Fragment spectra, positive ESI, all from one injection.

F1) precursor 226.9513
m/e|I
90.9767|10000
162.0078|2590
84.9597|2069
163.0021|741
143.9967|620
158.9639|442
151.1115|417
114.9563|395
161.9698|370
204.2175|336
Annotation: Reads as inorganic or metal-containing ion. Observed at 4.1 min.

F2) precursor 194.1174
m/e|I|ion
194.1175|10000|precursor
135.0440|5591|C8H7O2+
58.0656|1823|C3H8N+
111.9684|861|
129.9787|518|
71.9522|412|
130.9890|325|
107.0490|253|C7H7O+
136.0477|235|
148.9768|232|
112.9784|206|
112.9668|129|
149.0603|127|
141.9706|123|
70.9422|99|
89.0598|65|
170.9737|59|
130.9784|57|
Annotation: Ion C11H16NO2+, likely [M]+ of C11H16NO2; structure open. Observed at 4.1 min.
Structure candidates for C11H16NO2 [M]+, most likely first: (4-carboxyphenyl)methyl-trimethylazanium, C[N+](C)(C)Cc1ccc(C(=O)O)cc1 0.48 | (3-carboxyphenyl)methyl-trimethylazanium, C[N+](C)(C)Cc1cccc(C(=O)O)c1 0.03 | other 0.49

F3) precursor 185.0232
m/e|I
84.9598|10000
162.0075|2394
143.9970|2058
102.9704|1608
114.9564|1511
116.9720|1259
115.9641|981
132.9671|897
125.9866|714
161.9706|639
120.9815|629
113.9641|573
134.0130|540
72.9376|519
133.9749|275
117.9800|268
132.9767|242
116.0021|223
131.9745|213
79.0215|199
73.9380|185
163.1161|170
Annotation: Likely calcium adduct ion: CaC5H9N2O3+. Observed at 4.1 min.

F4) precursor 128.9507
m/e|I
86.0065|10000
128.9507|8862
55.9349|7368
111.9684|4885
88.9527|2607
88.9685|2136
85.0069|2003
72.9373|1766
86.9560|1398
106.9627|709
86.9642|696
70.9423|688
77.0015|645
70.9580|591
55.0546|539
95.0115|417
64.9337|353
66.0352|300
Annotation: Reads as inorganic or metal-containing ion. Observed at 4.1 min.

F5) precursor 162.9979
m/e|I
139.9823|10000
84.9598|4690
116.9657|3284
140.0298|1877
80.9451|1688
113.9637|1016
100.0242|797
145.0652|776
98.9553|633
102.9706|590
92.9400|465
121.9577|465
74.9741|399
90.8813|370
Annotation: Reads as inorganic or metal-containing ion. Observed at 4.1 min.

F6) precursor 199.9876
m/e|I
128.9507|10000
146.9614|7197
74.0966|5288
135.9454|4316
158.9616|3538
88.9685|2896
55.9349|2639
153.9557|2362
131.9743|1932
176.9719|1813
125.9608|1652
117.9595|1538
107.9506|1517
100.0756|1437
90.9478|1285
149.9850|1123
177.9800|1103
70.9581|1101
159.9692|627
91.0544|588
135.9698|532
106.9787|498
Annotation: Reads as inorganic or metal-containing ion. Observed at 4.2 min.

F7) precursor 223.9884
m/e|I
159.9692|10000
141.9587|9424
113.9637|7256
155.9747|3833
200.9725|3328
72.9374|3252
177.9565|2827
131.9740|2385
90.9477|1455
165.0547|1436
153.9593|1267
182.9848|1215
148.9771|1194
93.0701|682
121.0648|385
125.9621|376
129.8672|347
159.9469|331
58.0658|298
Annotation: Reads as inorganic or metal-containing ion. Observed at 4.2 min.

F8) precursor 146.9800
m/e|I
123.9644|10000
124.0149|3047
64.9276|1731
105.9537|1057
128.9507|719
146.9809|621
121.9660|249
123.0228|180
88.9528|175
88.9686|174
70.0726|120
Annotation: Reads as inorganic or metal-containing ion. A better scan would help confirm this. Observed at 4.2 min.

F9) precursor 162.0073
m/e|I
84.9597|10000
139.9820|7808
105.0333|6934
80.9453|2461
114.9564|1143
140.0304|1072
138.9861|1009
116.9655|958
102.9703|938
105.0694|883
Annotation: Reads as inorganic or metal-containing ion. A better scan would help confirm this. Observed at 4.3 min.

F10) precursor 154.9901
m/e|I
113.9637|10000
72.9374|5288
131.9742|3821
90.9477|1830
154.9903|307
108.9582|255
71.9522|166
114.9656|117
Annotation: Reads as inorganic or metal-containing ion. Observed at 4.3 min.

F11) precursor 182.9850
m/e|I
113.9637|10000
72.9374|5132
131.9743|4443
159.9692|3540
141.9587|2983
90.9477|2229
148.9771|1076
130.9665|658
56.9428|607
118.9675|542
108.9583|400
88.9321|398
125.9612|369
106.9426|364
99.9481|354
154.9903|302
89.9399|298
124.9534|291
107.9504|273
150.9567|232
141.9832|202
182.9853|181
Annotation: Reads as inorganic or metal-containing ion. Observed at 4.3 min.

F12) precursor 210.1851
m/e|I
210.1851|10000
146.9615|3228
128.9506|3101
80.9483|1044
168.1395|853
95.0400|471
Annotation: Reads as inorganic or metal-containing ion. A better scan would help confirm this. Observed at 4.3 min.

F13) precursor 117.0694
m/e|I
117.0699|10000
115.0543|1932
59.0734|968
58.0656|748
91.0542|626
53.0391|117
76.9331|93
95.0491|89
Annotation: The ion is C9H9+. Observed at 4.3 min.

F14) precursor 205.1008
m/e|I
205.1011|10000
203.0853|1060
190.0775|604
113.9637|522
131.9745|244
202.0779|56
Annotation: The ion is C16H13+. Observed at 4.3 min.

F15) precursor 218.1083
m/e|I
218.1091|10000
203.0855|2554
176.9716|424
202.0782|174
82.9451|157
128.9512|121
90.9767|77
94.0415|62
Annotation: Formula candidates: C12H13FN3+, score 0.13. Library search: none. Observed at 4.3 min.

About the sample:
Instrument: Q Exactive
Preparation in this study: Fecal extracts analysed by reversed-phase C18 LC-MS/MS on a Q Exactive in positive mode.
Sample: run type: standard
Dataset: ONR Primary - Rat - fecal
